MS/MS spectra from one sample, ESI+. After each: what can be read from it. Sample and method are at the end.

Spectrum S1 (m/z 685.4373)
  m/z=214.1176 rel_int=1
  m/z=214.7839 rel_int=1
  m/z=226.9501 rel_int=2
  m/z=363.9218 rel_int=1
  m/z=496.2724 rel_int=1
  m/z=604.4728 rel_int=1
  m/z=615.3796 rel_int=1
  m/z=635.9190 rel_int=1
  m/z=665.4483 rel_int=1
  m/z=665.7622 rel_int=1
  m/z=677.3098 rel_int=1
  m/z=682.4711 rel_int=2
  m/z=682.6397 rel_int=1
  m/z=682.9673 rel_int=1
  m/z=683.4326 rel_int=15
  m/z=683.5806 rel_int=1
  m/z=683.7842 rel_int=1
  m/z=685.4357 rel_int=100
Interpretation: Ion formula C42H63NaO4P+; adduct and structure open. This ion alone may not settle the call. tR 11.7 min.

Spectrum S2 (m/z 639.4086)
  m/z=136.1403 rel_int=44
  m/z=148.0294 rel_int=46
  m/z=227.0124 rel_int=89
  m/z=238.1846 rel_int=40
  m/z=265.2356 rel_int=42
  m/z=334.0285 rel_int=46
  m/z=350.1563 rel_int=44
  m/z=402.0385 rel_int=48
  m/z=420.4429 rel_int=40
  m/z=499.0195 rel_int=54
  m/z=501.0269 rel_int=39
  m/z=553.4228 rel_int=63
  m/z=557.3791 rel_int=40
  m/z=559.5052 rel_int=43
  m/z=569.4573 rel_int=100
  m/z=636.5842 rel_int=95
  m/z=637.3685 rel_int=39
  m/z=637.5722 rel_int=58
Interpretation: Best ion formula, uncertain: C33H60NaO10+. A better scan would help confirm this. tR 11.7 min.

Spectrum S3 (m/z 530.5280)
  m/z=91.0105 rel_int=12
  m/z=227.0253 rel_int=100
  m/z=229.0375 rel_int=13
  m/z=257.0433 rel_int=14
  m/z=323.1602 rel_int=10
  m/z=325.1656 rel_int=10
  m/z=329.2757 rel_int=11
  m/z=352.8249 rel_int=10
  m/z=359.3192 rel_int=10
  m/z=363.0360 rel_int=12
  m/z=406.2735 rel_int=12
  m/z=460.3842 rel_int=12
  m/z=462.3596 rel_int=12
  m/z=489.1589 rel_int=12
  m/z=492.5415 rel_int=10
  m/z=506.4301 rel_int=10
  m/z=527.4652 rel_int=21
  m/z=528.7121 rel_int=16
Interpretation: Best ion formula, uncertain: C34H69NNaO+. This ion alone may not settle the call. tR 11.8 min.

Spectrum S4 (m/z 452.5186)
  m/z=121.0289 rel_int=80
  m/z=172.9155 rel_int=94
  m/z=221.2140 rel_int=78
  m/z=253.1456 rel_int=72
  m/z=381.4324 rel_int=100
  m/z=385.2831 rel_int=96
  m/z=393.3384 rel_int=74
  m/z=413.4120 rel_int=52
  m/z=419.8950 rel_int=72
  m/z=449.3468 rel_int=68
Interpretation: Best ion formula, uncertain: C31H66N+. tR 11.8 min.

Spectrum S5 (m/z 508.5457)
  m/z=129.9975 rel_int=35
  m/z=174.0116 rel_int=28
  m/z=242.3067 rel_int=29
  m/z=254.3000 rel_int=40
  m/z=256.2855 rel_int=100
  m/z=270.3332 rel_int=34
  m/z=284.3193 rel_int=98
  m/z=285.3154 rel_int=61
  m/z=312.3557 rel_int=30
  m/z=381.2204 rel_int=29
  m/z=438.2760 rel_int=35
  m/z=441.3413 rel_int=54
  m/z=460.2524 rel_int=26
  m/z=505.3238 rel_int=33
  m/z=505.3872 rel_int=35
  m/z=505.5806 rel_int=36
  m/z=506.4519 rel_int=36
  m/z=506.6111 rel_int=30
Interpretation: Best ion formula, uncertain: C34H70NO+. A better scan would help confirm this. tR 11.8 min.

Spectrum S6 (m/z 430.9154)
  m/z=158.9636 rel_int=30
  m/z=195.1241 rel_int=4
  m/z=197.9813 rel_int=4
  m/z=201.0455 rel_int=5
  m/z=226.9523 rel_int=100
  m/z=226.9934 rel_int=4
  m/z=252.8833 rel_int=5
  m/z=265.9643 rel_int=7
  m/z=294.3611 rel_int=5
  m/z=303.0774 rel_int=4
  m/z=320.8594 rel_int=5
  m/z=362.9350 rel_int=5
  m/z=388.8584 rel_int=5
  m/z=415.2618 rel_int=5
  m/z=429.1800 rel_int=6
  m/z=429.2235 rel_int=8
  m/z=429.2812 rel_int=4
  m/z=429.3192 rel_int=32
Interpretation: Likely inorganic or metal-containing ion. Confidence 0.80. tR 11.9 min.

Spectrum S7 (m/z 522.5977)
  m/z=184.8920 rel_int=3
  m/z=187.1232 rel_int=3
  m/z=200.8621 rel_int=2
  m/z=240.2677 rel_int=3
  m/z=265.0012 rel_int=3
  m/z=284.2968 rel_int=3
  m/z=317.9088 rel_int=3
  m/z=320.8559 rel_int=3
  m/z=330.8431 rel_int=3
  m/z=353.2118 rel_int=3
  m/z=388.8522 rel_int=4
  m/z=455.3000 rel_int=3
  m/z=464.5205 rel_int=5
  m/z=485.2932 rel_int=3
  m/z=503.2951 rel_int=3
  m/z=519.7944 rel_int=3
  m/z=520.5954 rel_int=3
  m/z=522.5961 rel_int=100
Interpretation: Best ion formula, uncertain: C36H76N+. tR 11.9 min.

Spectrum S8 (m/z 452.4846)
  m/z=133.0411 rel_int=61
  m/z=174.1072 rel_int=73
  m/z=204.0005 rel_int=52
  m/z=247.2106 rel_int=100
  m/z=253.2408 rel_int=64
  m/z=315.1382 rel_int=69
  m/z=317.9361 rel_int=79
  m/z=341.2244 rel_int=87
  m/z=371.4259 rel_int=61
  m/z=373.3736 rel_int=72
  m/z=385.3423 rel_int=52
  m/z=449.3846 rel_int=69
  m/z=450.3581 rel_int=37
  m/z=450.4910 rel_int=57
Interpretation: Best ion formula, uncertain: C30H62NO+. A better scan would help confirm this. tR 12.3 min.

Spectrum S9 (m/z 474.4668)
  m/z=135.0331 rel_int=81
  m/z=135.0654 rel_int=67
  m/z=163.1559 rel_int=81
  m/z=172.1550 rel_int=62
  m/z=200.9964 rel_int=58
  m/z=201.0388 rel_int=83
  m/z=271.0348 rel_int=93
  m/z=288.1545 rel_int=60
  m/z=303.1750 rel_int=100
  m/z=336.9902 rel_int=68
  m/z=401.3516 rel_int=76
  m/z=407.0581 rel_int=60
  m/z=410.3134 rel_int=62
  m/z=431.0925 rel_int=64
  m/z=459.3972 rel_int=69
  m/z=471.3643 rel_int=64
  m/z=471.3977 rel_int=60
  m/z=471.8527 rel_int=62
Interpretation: Best ion formula, uncertain: C30H61NNaO+. This ion alone may not settle the call. tR 12.4 min.

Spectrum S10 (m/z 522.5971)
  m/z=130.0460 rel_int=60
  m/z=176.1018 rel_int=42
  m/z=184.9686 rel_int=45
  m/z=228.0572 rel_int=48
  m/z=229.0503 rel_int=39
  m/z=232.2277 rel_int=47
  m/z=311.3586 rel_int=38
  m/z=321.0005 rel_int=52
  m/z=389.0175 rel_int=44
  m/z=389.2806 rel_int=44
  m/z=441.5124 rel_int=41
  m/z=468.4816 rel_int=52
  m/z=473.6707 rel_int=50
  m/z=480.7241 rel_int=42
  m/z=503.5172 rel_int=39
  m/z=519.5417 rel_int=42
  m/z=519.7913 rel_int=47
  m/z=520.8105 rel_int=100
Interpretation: Best ion formula, uncertain: C36H76N+. tR 12.5 min.

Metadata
Species: Cyanobacteria
Mass spectrometer: maXis
Preparation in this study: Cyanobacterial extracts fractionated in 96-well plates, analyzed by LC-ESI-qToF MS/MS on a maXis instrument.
Method: LC-ESI-qToF MS/MS, maXis
Dataset: Cyanobacteria
